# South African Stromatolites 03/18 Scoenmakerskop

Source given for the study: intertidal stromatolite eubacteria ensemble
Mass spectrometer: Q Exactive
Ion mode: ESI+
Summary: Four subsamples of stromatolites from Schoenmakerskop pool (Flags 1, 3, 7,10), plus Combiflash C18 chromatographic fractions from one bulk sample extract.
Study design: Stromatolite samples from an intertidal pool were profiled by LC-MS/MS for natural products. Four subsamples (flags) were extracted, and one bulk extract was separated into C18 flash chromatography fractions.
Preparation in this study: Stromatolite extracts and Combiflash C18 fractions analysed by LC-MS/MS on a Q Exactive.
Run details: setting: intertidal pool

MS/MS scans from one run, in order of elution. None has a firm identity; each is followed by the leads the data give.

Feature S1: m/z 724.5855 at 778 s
80.955  3,
362.303  11 <C21H41NNaO2+>,
411.851  3,
566.549  5,
588.533  26 <C36H71NNaO3+>,
724.583  100 <precursor>
Interpretation: Tentative composition C44H79NNaO5+.
Possible structures for C44H79NO5 [M+Na]+ (probability): Aramchol, CCCCCCCCCCCCCCCCCCCC(=O)NC1CCC2(C)C(C1)CC(O)C1C2CC(O)C2(C)C(C(C)CCC(=O)O)CCC12: 0.30; something else: 0.70

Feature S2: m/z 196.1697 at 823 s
85.065  21 <C5H9O+>,
95.086  15 <C7H11+>,
99.081  44 <C6H11O+>,
137.107  16,
137.133  13 <C10H17+>,
149.962  16,
154.159  11 <C10H20N+>,
155.143  48 <C10H19O+>,
172.978  12,
196.170  100 <precursor>
Interpretation: The ion is C12H22NO+. A better scan would help confirm this.

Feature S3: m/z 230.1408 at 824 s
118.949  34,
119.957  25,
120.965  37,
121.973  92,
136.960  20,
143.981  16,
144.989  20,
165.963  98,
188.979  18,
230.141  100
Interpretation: Tentative composition C12H16N5+. The call may need more than this one scan. Some main peaks are unassigned, so the spectrum may be mixed.
